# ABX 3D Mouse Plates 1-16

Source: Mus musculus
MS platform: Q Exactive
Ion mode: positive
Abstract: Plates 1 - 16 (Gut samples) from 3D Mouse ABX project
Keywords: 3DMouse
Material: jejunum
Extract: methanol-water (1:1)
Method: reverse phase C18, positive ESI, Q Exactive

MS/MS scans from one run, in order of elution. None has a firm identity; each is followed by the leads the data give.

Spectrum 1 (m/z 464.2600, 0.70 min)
big peaks, > 50 %: m/z 70.0656 [C4H8N+]
mid-size peaks, 10–50 %: m/z 72.0811 [C4H10N+],84.0447 [C4H6NO+],84.0809 [C5H10N+],86.0969 [C5H12N+],110.0715 [C5H8N3+],127.0872 [C6H11N2O+],129.1022,155.0818 [C7H11N2O2+],464.2664 [precursor]
ID: Best ion formula, uncertain: C21H34N7O5+. (p = 0.63)

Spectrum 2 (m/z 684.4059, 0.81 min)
big peaks, > 50 %: m/z 70.0656 [C4H8N+],183.1499 [C10H19N2O+]
mid-size peaks, 10–50 %: m/z 72.0812 [C4H10N+],86.0965 [C5H12N+],169.0979 [C8H13N2O2+],175.1192 [C6H15N4O2+]
small peaks, ≤ 10 %: m/z 211.1456,329.0093,427.2757,684.4020 [precursor]
ID: C30H54N9O9+; most likely C30H53N9O9 as [M+H]+. No structure assigned. Likely class: Polypeptides. (p = 0.82)

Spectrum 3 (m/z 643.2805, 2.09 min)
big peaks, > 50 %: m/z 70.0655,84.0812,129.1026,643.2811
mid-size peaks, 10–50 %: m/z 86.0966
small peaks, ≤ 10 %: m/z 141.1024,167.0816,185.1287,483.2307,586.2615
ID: Fragments with one fitting formula: 167.0816 C8H11N2O2+, 141.1024 C7H13N2O+, 86.0966 C5H12N+, 84.0812 C5H10N+, 70.0655 C4H8N+. Commonly read as 86.0966 (leucine or isoleucine immonium), 84.0812 (lysine or pipecolate immonium), 70.0655 (proline immonium), though other structures fit. Tentative formulas, best first: C40H39N2O6+, score 0.12.

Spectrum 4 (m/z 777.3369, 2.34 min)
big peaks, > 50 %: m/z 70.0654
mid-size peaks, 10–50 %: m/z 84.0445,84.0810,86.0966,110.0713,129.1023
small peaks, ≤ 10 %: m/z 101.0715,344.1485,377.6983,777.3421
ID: Fragments with one fitting formula: 110.0713 C5H8N3+, 101.0715 C4H9N2O+, 86.0966 C5H12N+, 84.0810 C5H10N+, 84.0445 C4H6NO+, 70.0654 C4H8N+. Commonly read as 84.0810 (lysine or pipecolate immonium), 70.0654 (proline immonium), though other structures fit.

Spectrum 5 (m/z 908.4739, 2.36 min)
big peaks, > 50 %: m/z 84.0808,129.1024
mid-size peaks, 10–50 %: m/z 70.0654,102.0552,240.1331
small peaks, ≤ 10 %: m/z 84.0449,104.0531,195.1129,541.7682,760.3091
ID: Fragments with one fitting formula: 102.0552 C4H8NO2+, 84.0808 C5H10N+, 70.0654 C4H8N+. Commonly read as 84.0808 (lysine or pipecolate immonium), 70.0654 (proline immonium), though other structures fit.

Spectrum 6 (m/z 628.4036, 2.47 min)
big peaks, > 50 %: m/z 70.0655 [C4H8N+],169.0973 [C8H13N2O2+]
mid-size peaks, 10–50 %: m/z 72.0811 [C4H10N+],84.0448 [C4H6NO+],84.0810 [C5H10N+],86.0966 [C5H12N+],129.1023,141.1026 [C7H13N2O+],147.1130 [C6H15N2O2+],428.2878 [C20H38N5O5+]
ID: Best ion formula, uncertain: C29H54N7O8+. (p = 0.54)

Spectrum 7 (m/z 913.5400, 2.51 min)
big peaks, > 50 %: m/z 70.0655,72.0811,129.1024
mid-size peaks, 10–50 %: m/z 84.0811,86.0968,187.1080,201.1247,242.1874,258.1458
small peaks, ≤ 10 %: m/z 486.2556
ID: Fragments with one fitting formula: 86.0968 C5H12N+, 84.0811 C5H10N+, 72.0811 C4H10N+, 70.0655 C4H8N+. Commonly read as 86.0968 (leucine or isoleucine immonium), 84.0811 (lysine or pipecolate immonium), 70.0655 (proline immonium), though other structures fit.

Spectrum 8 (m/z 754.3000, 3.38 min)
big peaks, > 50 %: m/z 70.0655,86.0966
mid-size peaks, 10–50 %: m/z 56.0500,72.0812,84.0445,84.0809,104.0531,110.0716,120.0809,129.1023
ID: Fragments with one fitting formula: 120.0809 C8H10N+, 110.0716 C5H8N3+, 86.0966 C5H12N+, 84.0809 C5H10N+, 84.0445 C4H6NO+, 72.0812 C4H10N+, 70.0655 C4H8N+, 56.0500 C3H6N+. Commonly read as 120.0809 (phenylalanine immonium), 86.0966 (leucine or isoleucine immonium), 84.0809 (lysine or pipecolate immonium), though other structures fit. Tentative formulas, best first: C38H48N3O11S+, score 0.09.

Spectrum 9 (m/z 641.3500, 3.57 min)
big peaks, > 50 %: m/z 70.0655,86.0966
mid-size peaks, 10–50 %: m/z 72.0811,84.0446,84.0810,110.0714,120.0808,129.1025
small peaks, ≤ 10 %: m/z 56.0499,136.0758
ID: Fragments with one fitting formula: 136.0758 C8H10NO+, 120.0808 C8H10N+, 110.0714 C5H8N3+, 86.0966 C5H12N+, 84.0810 C5H10N+, 84.0446 C4H6NO+, 72.0811 C4H10N+, 70.0655 C4H8N+, 56.0499 C3H6N+. Commonly read as 110.0714 (histidine immonium), 86.0966 (leucine or isoleucine immonium), 84.0810 (lysine or pipecolate immonium), though other structures fit.

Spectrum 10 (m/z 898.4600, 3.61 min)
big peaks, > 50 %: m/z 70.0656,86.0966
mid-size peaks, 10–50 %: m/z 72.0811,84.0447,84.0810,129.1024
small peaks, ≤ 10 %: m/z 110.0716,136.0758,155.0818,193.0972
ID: Fragments with one fitting formula: 155.0818 C7H11N2O2+, 136.0758 C8H10NO+, 110.0716 C5H8N3+, 86.0966 C5H12N+, 84.0810 C5H10N+, 84.0447 C4H6NO+, 72.0811 C4H10N+, 70.0656 C4H8N+. Commonly read as 86.0966 (leucine or isoleucine immonium), 84.0810 (lysine or pipecolate immonium), 70.0656 (proline immonium), though other structures fit.

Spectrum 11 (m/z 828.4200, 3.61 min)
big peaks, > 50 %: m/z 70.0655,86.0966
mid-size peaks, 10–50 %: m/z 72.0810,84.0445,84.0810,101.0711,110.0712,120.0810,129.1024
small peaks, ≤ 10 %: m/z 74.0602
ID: Fragments with one fitting formula: 120.0810 C8H10N+, 110.0712 C5H8N3+, 101.0711 C4H9N2O+, 86.0966 C5H12N+, 84.0810 C5H10N+, 84.0445 C4H6NO+, 74.0602 C3H8NO+, 72.0810 C4H10N+, 70.0655 C4H8N+. Commonly read as 120.0810 (phenylalanine immonium), 110.0712 (histidine immonium), 86.0966 (leucine or isoleucine immonium), though other structures fit.

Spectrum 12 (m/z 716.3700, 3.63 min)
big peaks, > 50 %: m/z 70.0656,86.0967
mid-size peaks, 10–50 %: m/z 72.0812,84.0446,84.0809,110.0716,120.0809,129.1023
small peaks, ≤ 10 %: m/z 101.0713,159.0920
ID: Fragments with one fitting formula: 159.0920 C10H11N2+, 120.0809 C8H10N+, 110.0716 C5H8N3+, 101.0713 C4H9N2O+, 86.0967 C5H12N+, 84.0809 C5H10N+, 84.0446 C4H6NO+, 72.0812 C4H10N+, 70.0656 C4H8N+. Commonly read as 120.0809 (phenylalanine immonium), 110.0716 (histidine immonium), 86.0967 (leucine or isoleucine immonium), though other structures fit. Tentative formulas, best first: C44H50N3O6+, score 0.08.

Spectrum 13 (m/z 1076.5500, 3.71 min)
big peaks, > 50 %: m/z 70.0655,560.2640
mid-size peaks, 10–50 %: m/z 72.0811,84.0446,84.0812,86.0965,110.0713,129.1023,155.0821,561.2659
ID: Fragments with one fitting formula: 155.0821 C7H11N2O2+, 110.0713 C5H8N3+, 86.0965 C5H12N+, 84.0812 C5H10N+, 84.0446 C4H6NO+, 72.0811 C4H10N+, 70.0655 C4H8N+. Commonly read as 86.0965 (leucine or isoleucine immonium), 84.0812 (lysine or pipecolate immonium), 84.0446 (glutamate or glutamine fragment), though other structures fit.

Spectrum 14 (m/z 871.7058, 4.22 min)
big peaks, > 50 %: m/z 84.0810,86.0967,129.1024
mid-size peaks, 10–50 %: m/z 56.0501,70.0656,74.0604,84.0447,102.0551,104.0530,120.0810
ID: Fragments with one fitting formula: 120.0810 C8H10N+, 102.0551 C4H8NO2+, 86.0967 C5H12N+, 84.0810 C5H10N+, 84.0447 C4H6NO+, 74.0604 C3H8NO+, 70.0656 C4H8N+, 56.0501 C3H6N+. Commonly read as 120.0810 (phenylalanine immonium), 86.0967 (leucine or isoleucine immonium), 84.0810 (lysine or pipecolate immonium), though other structures fit.

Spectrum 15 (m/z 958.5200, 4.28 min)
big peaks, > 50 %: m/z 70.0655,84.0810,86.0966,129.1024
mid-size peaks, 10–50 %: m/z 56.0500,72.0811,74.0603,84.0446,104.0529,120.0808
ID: Fragments with one fitting formula: 120.0808 C8H10N+, 86.0966 C5H12N+, 84.0810 C5H10N+, 84.0446 C4H6NO+, 74.0603 C3H8NO+, 72.0811 C4H10N+, 70.0655 C4H8N+, 56.0500 C3H6N+. Commonly read as 120.0808 (phenylalanine immonium), 86.0966 (leucine or isoleucine immonium), 84.0810 (lysine or pipecolate immonium), though other structures fit.
